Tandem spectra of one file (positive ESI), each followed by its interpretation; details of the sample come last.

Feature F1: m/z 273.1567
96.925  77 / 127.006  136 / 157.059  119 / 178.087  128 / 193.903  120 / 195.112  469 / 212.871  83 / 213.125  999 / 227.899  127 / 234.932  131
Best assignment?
Ion formula probably C11H21N4O4+. Retention 6.0 min.
Possible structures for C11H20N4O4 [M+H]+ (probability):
CC(=O)CCC(=O)NC(CCCNC(=N)N)C(=O)O (in silico) (0.11)
other (0.89)
Fragment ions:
m/z 178.087 C10H12NO2+ (CH9N3O2 lost)
m/z 195.112 C10H15N2O2+ (CH6N2O2 lost)
m/z 213.125 C10H17N2O3+ (CH4N2O lost)

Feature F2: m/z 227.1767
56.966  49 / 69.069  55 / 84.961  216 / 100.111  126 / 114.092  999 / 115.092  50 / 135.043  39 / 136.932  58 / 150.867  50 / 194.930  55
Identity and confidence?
Ion formula probably C12H23N2O2+. Retention 6.2 min.
Fragment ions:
m/z 69.069 C5H9+ (C7H14N2O2 lost)
m/z 100.111 C6H14N+ (C6H9NO2 lost)
m/z 114.092 C6H12NO+ (C6H11NO lost)

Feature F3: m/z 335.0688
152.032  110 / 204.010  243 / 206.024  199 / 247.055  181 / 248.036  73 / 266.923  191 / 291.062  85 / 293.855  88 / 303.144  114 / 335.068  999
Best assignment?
Ion formula probably C13H16N2NaO5S+. Retention 6.2 min.
Possible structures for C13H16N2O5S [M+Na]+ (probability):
Acetaminophen mercapturate, CC(=O)Nc1ccc(O)c(SCC(NC(C)=O)C(=O)O)c1 (0.50)
other (0.50)
Fragment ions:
m/z 152.032 C5H7NNaO3+ (C8H9NO2S lost)
m/z 204.010 C8H7NNaO2S+ (C5H9NO3 lost)
m/z 206.024 C8H9NNaO2S+ (C5H7NO3 lost)
m/z 247.055 C12H11N2O2S+ (CH5NaO3 lost)
m/z 248.036 C10H11NNaO3S+ (C3H5NO2 lost)
m/z 335.068 C13H16N2NaO5S+ precursor

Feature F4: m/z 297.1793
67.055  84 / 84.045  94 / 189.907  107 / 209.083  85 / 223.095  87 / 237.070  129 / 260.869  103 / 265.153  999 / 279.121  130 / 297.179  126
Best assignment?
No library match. No confident formula. Neutral losses: CH4O to 265.153. Retention 6.6 min.

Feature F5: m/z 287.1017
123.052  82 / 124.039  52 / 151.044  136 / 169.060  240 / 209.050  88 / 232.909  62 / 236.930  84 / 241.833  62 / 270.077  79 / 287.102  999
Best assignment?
The ion is C13H16N2NaO4+. This scan alone may not settle the call. Retention 6.6 min.

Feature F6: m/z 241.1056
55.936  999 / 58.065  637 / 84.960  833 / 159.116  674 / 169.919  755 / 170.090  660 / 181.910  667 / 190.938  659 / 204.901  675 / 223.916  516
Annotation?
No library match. No confident formula. Retention 6.6 min.

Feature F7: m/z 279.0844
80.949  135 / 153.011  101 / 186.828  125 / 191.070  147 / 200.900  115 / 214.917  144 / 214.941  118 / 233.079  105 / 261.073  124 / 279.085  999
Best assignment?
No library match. No confident formula. Neutral losses: H2O to 261.073, CH2O2 to 233.079. Retention 6.6 min.

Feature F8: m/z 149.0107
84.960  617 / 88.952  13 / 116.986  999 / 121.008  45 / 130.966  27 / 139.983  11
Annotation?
Likely inorganic or metal-containing ion. Retention 6.8 min.

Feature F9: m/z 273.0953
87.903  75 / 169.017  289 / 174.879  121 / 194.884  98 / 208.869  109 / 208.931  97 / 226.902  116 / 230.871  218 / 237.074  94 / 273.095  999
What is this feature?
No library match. No confident formula. Neutral losses: 2 H2O to 237.074. Retention 6.9 min.

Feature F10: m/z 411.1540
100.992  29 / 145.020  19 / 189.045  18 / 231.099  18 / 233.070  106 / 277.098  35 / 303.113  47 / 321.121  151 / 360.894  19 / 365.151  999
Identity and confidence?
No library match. Candidate ion formulas, none certain: C18H27N4O3S2+ (82% of fragment height). Neutral losses: CH2O2 to 365.151. Retention 7.0 min.

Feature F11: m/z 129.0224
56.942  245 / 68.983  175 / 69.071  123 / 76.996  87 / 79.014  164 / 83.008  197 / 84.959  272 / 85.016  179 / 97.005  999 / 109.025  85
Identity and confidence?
Likely inorganic or metal-containing ion. This scan alone may not settle the call. Retention 7.1 min.

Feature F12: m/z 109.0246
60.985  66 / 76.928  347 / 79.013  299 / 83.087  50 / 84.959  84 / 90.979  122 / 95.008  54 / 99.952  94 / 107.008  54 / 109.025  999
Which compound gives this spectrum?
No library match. No confident formula. Neutral losses: CH2O to 79.013. Retention 7.1 min.

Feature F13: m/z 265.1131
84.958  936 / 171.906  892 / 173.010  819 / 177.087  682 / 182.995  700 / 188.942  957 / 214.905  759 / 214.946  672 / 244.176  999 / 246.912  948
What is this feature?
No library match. No confident formula. Retention 7.3 min.

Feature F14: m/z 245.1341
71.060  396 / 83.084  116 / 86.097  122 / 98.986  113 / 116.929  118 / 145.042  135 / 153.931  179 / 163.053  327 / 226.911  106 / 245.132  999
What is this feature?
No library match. No confident formula. Retention 7.3 min.

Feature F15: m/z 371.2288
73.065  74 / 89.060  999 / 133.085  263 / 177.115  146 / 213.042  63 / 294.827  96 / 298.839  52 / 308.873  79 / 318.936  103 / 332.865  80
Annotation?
Ion formula probably C16H35O9+. Retention 7.5 min.
Fragment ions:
m/z 73.065 C4H9O+
m/z 89.060 C4H9O2+
m/z 133.085 C6H13O3+

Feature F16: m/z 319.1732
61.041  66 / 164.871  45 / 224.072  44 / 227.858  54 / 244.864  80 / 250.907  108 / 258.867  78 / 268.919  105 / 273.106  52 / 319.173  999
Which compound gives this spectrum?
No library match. No confident formula. Retention 7.6 min.

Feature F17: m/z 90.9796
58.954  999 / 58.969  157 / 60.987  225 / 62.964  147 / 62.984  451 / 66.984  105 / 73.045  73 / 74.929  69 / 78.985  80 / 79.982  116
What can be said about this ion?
Likely inorganic or metal-containing ion. Retention 7.9 min.

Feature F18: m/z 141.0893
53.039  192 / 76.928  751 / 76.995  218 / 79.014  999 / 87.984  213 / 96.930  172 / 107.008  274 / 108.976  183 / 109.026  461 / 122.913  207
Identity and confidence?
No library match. No confident formula. Retention 8.1 min.

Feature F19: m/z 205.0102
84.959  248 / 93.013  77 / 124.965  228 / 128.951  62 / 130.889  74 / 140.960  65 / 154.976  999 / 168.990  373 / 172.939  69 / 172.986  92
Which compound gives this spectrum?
Likely inorganic or metal-containing ion. Retention 8.1 min.

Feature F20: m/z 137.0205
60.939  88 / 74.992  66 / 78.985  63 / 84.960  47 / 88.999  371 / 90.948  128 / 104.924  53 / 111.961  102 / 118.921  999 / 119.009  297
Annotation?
Likely inorganic or metal-containing ion. Retention 8.4 min.

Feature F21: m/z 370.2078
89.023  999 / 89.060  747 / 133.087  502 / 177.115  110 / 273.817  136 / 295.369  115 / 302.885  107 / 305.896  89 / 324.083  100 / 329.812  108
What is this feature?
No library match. Candidate ion formulas, none certain: C15H32NO9+ (46% of fragment height). Retention 8.5 min.

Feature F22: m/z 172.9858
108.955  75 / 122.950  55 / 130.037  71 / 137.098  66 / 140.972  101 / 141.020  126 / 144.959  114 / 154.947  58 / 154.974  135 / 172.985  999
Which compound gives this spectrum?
Likely inorganic or metal-containing ion. This scan alone may not settle the call. Retention 8.9 min.

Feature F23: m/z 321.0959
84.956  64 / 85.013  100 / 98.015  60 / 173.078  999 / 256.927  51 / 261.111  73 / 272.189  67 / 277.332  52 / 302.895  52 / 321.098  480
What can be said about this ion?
Ion formula probably C14H18NaO7+. Retention 8.9 min.
Fragment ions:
m/z 173.078 C6H14NaO4+ (C8H4O3 lost)
m/z 321.098 C14H18NaO7+ precursor

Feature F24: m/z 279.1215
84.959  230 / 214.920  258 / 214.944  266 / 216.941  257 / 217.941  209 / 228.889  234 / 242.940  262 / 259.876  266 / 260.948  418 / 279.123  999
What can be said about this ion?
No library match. No confident formula. Retention 8.9 min.

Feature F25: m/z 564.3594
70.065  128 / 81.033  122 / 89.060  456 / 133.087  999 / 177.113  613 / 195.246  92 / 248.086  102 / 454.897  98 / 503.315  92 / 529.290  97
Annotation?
Likely dodecaethylene glycol, OCCOCCOCCOCCOCCOCCOCCOCCOCCOCCOCCOCCO (C24H50O13, [M+NH4]+). Class: Organooxygen compounds. Retention 9.1 min.
Possible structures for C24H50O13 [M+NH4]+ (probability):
dodecaethylene glycol, OCCOCCOCCOCCOCCOCCOCCOCCOCCOCCOCCOCCO (0.82)
other (0.18)
Fragment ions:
m/z 81.033 C5H5O+
m/z 89.060 C4H9O2+ from *CCOCCO
m/z 133.087 C6H13O3+ from *CCOCCOCCO
m/z 177.113 C8H17O4+ from *CCOCCOCCOCCO

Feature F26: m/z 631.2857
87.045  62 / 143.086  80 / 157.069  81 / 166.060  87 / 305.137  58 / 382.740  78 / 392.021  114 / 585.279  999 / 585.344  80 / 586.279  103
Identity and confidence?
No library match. No confident formula. Neutral losses: CH2O2 to 585.279. Retention 9.1 min.

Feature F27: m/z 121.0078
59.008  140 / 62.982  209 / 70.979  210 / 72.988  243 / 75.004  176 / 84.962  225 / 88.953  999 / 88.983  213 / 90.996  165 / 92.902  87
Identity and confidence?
Likely inorganic or metal-containing ion. This scan alone may not settle the call. Retention 9.2 min.

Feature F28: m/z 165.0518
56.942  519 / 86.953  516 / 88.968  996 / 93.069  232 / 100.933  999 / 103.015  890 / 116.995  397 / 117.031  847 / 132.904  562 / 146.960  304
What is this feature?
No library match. No confident formula. Retention 9.2 min.

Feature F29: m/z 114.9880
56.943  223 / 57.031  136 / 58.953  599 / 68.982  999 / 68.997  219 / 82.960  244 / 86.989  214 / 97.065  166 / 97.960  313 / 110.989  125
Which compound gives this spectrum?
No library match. No confident formula. Neutral losses: NH3 to 97.960, CH4O to 82.960, CH2O2 to 68.982. Retention 9.3 min.

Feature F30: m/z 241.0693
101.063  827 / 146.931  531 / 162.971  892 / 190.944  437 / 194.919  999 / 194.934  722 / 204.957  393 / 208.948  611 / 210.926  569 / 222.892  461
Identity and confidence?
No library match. No confident formula. Retention 9.3 min.

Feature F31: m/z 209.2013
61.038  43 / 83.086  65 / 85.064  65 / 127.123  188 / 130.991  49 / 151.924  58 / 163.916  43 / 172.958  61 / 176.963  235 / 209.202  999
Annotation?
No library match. No confident formula. Retention 9.4 min.

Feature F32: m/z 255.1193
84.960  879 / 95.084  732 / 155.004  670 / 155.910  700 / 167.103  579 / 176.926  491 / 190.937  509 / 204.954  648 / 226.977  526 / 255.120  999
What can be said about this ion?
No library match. No confident formula. Retention 9.5 min.

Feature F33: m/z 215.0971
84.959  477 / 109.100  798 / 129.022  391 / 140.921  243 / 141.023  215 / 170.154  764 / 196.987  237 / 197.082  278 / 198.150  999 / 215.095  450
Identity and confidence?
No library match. No confident formula. Retention 9.5 min.

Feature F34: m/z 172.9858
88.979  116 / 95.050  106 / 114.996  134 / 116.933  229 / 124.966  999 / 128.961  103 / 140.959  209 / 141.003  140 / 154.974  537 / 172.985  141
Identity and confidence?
Likely inorganic or metal-containing ion. This scan alone may not settle the call. Retention 9.8 min.

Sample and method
Species: Mus musculus
MS platform: 6545 Q-TOF LC/MS
Latitude and longitude as deposited: 40.00 N, 83.02 W
Extract: chloroform-methanol-water (1:3:1)
Treatment: ARDS, sham treatment
Health: ARDS
Material: bronchoalveolar lavage fluid
Project: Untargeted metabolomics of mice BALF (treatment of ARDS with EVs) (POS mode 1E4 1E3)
Tags: BALF, Mouse, ARDS, lung inflammation, Extracellular vesicles
